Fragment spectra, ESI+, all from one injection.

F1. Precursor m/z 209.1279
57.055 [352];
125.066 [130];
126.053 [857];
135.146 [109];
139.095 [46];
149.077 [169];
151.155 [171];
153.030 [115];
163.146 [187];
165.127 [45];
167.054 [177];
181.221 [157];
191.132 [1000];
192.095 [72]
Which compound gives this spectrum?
Ion formula C11H17N2O2+; adduct and structure open. A better scan would help confirm this. Much of the strong signal is not assigned to this ion. RT = 8.1 min

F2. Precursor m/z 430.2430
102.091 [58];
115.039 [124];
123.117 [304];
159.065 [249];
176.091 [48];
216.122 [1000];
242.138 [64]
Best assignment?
Likely COC(=O)CCC(=O)OCCN1C(C)(C)CC(OC(=O)CCC(=O)OC)CC1(C)C (C21H35NO8, [M+H]+). Class: Carboxylic acids and derivatives. RT = 8.2 min.
Structure candidates for C21H35NO8 [M+H]+, most likely first: COC(=O)CCC(=O)OCCN1C(C)(C)CC(OC(=O)CCC(=O)OC)CC1(C)C, p=0.78; not listed, p=0.22
Peak assignments: 102.091 C5H12NO+; 115.039 C5H7O3+ from *C(=O)CCC(=O)OC; 123.117 C9H15+; 159.065 C7H11O4+ from *CCOC(=O)CCC(=O)OC; 176.091 C7H14NO4+; 216.122 C10H18NO4+; 242.138 C12H20NO4+

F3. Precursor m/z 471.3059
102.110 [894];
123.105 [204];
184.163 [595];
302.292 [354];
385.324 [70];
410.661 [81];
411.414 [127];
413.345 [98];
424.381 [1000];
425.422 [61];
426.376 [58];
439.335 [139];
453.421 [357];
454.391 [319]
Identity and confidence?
Best ion formula, uncertain: C24H43N2O7+. A better scan would help confirm this. Much of the strong signal is not assigned to this ion. RT = 8.3 min

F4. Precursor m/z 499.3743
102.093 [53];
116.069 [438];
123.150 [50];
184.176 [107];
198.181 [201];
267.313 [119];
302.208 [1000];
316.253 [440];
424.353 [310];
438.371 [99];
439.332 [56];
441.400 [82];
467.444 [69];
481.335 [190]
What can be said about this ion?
Likely formula C27H50N2O6 ([M+H]+, ion C27H51N2O6+). A better scan would help confirm this. RT = 8.5 min.
Peak assignments: 116.069 C5H10NO2+

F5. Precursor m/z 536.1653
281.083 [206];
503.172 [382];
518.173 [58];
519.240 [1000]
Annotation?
Likely siloxane background ion. A better scan would help confirm this. RT = 8.6 min

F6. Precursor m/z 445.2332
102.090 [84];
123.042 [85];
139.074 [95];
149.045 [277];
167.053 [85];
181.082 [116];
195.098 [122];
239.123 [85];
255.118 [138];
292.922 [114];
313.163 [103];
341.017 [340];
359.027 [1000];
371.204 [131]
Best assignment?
Likely siloxane background ion. A better scan would help confirm this. RT = 8.6 min

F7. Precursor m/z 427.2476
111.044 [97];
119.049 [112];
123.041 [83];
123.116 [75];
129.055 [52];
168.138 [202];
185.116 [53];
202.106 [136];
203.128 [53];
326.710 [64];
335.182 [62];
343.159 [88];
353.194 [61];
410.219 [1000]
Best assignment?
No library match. No formula scored well. Precursor loses NH3 to 410.219. Small ions: 123.116 C9H15+. RT = 8.8 min

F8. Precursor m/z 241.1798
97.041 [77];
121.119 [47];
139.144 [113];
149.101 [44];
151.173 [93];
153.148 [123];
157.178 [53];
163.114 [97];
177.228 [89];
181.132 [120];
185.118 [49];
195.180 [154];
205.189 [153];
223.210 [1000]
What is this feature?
Ion formula C14H25O3+; adduct and structure open. A better scan would help confirm this. Much of the strong signal is not assigned to this ion. RT = 8.8 min

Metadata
Source: Homo sapiens
Acquired on: LTQ Orbitrap Velos
Study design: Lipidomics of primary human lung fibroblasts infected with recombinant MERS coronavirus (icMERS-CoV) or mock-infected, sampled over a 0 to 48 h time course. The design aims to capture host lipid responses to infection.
Time: 36 h
Method: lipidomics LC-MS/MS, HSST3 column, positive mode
Material: primary lung fibroblasts
Treatment: icMERS-CoV infection
Project: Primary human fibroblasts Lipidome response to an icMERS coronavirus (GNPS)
